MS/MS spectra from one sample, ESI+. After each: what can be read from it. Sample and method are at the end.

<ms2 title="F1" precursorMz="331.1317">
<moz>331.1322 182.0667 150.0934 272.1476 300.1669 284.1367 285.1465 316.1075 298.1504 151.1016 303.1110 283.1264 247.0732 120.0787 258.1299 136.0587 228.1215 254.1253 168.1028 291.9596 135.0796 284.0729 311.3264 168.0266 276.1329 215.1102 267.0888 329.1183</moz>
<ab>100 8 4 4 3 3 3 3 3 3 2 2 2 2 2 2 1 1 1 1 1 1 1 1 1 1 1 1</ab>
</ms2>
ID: Mass differences fit CH4S to 283.1264. Tentative formulas, best first: C14H23N2O5S+ (score 0.08, explains 80%). Observed at 2.8 min.

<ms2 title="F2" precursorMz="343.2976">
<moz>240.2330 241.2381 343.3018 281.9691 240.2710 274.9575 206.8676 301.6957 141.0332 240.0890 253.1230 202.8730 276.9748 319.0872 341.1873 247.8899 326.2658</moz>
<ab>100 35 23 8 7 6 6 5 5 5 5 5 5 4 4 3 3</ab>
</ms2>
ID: Ion formula probably C19H39N2O3+. Observed at 3.6 min.
Peak formulas, by exact mass: 240.2330: C15H30NO+ (C4H9NO2 lost)

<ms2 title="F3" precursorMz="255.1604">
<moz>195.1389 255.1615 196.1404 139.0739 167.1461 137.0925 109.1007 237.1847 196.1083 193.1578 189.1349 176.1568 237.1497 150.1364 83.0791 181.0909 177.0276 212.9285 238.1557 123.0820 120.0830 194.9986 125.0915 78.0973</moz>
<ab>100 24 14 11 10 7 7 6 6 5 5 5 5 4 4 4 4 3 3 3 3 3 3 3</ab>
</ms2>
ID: Ion C14H23O4+, likely [M+H]+ of C14H22O4; structure open. This scan alone may not settle the call. Observed at 3.7 min.
Peak formulas, by exact mass: 109.1007: C8H13+ (C6H10O4 lost) | 139.0739: C8H11O2+ (C6H12O2 lost) | 193.1578: C13H21O+ (CH2O3 lost) | 195.1389: C12H19O2+ (C2H4O2 lost) | 237.1497: C14H21O3+ (H2O lost)

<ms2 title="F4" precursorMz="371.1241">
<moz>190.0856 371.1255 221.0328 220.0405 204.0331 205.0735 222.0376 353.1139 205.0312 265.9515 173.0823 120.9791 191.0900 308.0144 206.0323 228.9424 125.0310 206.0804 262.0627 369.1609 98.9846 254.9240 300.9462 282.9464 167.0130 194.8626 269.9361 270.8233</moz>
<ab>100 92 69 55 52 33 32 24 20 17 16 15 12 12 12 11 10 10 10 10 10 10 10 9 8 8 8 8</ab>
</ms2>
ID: Mass differences fit H2O to 353.1139. Tentative formulas, best first: C14H24N2NaO6S+ (score 0.09, explains 81%). Observed at 2.8 min.

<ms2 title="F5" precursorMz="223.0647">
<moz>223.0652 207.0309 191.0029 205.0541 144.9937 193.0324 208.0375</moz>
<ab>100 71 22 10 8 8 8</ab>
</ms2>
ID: Ion formula probably C9H11N4OS+. Observed at 3.6 min.
Ranked candidates for C9H10N4OS [M+H]+: 0.42 4-amino-3-(2-methoxyphenyl)-1H-1,2,4-triazole-5-thione, COc1ccccc1-c1n[nH]c(=S)n1N | 0.58 none of these
Peak formulas, by exact mass: 205.0541: C9H9N4S+ (H2O lost) | 207.0309: C8H7N4OS+ (CH4 lost) | 223.0652: C9H11N4OS+ precursor

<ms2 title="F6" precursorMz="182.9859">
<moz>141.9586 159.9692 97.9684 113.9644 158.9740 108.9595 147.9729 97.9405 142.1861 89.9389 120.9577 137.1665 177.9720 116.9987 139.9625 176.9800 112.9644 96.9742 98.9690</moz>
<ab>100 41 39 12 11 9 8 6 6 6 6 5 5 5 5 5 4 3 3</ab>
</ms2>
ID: Likely inorganic or metal-containing ion. Observed at 0.2 min.

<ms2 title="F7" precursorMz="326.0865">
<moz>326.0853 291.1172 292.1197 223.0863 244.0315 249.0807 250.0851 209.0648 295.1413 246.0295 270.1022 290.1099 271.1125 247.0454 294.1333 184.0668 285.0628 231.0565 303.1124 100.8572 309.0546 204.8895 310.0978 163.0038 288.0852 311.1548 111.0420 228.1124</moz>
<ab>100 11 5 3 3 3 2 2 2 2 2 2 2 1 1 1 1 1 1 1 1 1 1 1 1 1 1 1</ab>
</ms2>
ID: [M+H]+ of C18H13ClFN3; best candidate, uncertain: Midazolam, Cc1ncc2n1-c1ccc(Cl)cc1C(c1ccccc1F)=NC2. Observed at 3.0 min.

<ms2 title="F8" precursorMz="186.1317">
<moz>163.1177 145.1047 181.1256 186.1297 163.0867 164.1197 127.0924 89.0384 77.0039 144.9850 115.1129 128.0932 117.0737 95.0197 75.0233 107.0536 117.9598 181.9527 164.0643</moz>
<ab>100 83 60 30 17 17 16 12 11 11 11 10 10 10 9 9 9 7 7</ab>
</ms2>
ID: Unassigned. Observed at 3.2 min.

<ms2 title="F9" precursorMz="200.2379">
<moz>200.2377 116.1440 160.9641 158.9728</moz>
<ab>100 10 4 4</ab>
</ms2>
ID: Ion formula probably C13H30N+. Observed at 3.4 min.
Peak formulas, by exact mass: 116.1440: C7H18N+ (C6H12 lost) | 200.2377: C13H30N+ precursor

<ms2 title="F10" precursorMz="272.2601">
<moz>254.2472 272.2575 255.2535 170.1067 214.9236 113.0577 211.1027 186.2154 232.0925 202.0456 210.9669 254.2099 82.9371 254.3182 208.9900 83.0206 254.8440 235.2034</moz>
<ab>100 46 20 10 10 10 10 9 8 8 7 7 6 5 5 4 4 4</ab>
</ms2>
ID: Ion formula probably C16H34NO2+. Observed at 3.8 min.
Peak formulas, by exact mass: 113.0577: C6H9O2+ (C10H25N lost) | 254.2472: C16H32NO+ (H2O lost) | 272.2575: C16H34NO2+ precursor

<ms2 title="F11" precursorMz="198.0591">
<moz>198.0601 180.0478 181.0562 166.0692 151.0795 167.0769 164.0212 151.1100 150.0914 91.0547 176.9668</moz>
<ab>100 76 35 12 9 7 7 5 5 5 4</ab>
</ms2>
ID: Mass differences fit H2O to 180.0478. Tentative formulas, best first: C9H12NO2S+ (score 0.60, explains 64%). Top candidate: [M+H]+ of C9H11NO2S. Under C9H12NO2S+: fragments: 180.0478 C9H10NOS+, 150.0914 C9H12NO+, 91.0547 C7H7+. Observed at 2.8 min.

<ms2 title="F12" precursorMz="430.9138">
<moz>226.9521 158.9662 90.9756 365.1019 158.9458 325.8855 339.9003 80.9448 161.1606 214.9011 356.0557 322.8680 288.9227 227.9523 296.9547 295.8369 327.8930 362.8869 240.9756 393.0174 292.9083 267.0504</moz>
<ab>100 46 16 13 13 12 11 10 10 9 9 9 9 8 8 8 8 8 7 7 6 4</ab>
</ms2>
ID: Reads as salt cluster ion (C6O6F9Na4+). This scan alone may not settle the call. Observed at 0.2 min.

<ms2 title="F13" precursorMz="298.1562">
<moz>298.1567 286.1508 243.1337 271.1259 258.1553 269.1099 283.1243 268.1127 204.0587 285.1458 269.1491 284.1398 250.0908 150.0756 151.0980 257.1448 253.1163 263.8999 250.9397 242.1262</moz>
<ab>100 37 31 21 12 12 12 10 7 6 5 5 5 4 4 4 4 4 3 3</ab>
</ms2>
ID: Ion formula probably C17H20N3O2+. This scan alone may not settle the call. Observed at 2.7 min.

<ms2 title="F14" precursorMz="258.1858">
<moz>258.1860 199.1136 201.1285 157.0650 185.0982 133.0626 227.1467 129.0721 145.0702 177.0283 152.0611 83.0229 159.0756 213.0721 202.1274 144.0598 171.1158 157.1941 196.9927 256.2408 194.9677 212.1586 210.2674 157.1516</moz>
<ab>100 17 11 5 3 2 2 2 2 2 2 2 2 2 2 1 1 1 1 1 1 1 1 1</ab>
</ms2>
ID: The ion is C17H24NO+. This scan alone may not settle the call. Observed at 2.5 min.

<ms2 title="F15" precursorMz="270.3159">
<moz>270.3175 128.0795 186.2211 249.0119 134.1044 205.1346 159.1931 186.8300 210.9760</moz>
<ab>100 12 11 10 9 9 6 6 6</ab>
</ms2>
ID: Ion formula probably C18H40N+. Observed at 4.2 min.

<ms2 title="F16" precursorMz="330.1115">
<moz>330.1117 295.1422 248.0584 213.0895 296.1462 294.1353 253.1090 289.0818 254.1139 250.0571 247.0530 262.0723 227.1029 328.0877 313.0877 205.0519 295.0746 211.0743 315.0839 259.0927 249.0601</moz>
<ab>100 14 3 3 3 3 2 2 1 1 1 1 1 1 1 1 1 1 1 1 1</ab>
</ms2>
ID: Ion formula probably C16H17ClN5O+. Observed at 3.0 min.
Peak formulas, by exact mass: 205.0519: C11H10ClN2+ (C5H7N3O lost) | 211.0743: C9H12ClN4+ (C7H5NO lost) | 248.0584: C12H11ClN3O+ (C4H6N2 lost) | 253.1090: C14H13N4O+ (C2H4ClN lost) | 262.0723: C13H13ClN3O+ (C3H4N2 lost) | 289.0818: C14H14ClN4O+ (C2H3N lost) | 294.1353: C16H16N5O+ (HCl lost) | 295.0746: C16H12ClN4+ (H2O + NH3 lost) | 330.1117: C16H17ClN5O+ precursor

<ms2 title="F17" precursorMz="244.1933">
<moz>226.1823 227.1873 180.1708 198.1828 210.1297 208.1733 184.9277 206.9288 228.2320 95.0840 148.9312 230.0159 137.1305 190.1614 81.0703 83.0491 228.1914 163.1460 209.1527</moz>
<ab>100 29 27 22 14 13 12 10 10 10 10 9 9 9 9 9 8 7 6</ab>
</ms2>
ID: The ion is C13H26NO3+. This scan alone may not settle the call. Observed at 3.4 min.

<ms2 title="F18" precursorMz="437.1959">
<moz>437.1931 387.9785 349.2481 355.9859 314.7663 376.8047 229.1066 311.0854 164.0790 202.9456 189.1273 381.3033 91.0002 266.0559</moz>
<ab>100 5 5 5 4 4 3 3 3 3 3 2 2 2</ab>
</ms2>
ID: Ion formula probably C24H30NaO6+. Another ion of the same compound would help confirm this. Observed at 4.0 min.

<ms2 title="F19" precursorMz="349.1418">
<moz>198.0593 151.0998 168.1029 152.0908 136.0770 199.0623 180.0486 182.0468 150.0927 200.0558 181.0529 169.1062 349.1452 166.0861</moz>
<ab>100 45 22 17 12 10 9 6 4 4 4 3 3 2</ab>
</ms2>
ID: Ion formula probably C20H22NaO4+. Another ion of the same compound would help confirm this. Much of the strong signal is not assigned to this ion. Observed at 2.8 min.

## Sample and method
Organism: Homo sapiens
Instrument: maXis
Run type: standard
Title: DrugMetabolism
MassIVE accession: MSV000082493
